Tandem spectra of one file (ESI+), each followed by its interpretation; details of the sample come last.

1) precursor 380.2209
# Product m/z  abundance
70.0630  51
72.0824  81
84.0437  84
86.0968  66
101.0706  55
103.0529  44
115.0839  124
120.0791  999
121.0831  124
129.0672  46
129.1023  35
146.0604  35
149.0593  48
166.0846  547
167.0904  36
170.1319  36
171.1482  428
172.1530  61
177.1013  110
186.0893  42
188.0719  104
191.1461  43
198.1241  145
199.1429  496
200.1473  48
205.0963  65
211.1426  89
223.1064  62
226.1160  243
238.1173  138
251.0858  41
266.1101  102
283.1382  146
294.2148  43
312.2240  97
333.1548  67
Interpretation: Fragments with one fitting formula: 101.0706 C4H9N2O+, 86.0968 C5H12N+, 72.0824 C4H10N+. RT = 245 s

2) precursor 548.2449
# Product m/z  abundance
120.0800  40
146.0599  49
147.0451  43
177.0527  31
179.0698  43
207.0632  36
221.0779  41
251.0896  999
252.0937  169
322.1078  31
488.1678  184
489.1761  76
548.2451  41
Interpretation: Tentative formulas, best first: C26H39NNaO10+ 0.12. RT = 248 s

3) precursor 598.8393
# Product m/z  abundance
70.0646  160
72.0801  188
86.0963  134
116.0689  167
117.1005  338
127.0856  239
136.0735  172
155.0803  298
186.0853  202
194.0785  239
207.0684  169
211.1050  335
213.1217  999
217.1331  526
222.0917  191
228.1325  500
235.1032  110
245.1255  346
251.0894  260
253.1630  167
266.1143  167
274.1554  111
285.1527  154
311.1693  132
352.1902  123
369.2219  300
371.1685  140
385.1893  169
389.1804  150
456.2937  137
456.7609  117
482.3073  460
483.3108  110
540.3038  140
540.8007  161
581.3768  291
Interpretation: Fragments with one fitting formula: 117.1005 C5H13N2O+, 116.0689 C5H10NO2+, 86.0963 C5H12N+, 72.0801 C4H10N+, 70.0646 C4H8N+. Often a marker: 70.0646 (proline immonium); isomers are possible. RT = 248 s

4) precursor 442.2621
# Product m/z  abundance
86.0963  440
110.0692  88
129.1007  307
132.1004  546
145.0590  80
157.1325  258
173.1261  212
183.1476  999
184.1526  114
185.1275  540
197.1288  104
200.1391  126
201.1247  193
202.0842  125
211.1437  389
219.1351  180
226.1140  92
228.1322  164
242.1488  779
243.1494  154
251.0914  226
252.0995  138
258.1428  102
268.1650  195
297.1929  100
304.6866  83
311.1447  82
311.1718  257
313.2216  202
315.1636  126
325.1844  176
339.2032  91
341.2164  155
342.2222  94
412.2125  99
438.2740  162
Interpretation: Mass differences fit C5H7NO3 to 313.2216. Fragments with one fitting formula: 145.0590 C5H9N2O3+, 86.0963 C5H12N+. Often a marker: 86.0963 (leucine or isoleucine immonium); isomers are possible. RT = 249 s

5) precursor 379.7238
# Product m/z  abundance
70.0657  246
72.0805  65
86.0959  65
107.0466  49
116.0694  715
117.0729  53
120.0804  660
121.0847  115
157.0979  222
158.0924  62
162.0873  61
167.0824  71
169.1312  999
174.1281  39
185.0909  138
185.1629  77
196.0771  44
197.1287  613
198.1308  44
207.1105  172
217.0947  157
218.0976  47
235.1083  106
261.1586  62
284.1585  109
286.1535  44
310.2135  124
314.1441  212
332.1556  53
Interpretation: Fragments with one fitting formula: 116.0694 C5H10NO2+, 86.0959 C5H12N+, 72.0805 C4H10N+, 70.0657 C4H8N+. Often a marker: 70.0657 (proline immonium); isomers are possible. RT = 256 s

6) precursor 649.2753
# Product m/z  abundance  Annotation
146.0585  39
147.0433  45  C9H7O2+
177.0540  32
179.0691  61  C10H11O3+
221.0791  999  C12H13O4+
222.0826  145
590.1981  159  C32H32NO10+ (loss of C3H9N)
591.2018  67
649.2711  192  precursor
Interpretation: Ion formula probably C35H41N2O10+. Confidence 0.68. RT = 258 s

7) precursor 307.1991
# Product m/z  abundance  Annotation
86.0965  130  C5H12N+
92.0494  94  C6H6N+
93.0686  38
103.0511  65  C3H7N2O2+
108.0438  252  C6H6NO+
120.0791  999  C8H10N+
121.0835  98
135.0770  42  C4H11N2O3+
141.0515  36
155.0661  43
156.0082  201
156.0756  414
162.0347  110
173.0594  96
179.0695  40
194.1167  319  C11H16NO2+
207.0664  76
245.1059  79
251.0903  211
261.0526  118
263.1153  77
275.1518  100
305.1627  65
Interpretation: Ion C17H27N2O3+, likely [M+H]+ of C17H26N2O3; structure open. This scan alone may not settle the call. Confidence 0.88. RT = 260 s.
Possible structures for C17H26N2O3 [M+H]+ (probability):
  CCOC(=O)C(CC(C)C)NC(=O)C(N)Cc1ccccc1 (in silico), p=0.16
  none of these, p=0.84

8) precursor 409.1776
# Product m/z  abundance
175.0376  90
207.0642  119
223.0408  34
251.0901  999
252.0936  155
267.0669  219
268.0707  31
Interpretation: Tentative formulas, best first: C23H25N2O5+ 0.08. RT = 262 s

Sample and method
Source given for the study: food metagenome
Acquired on: maXis
Preparation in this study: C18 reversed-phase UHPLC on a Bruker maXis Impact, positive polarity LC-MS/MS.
This injection: setting: food; method: maXis Impact C18 RP-UHPLC positive mode; material: dijon mustard
Project: GFOP CMI workshop test data
Keywords: CMI workshop
MassIVE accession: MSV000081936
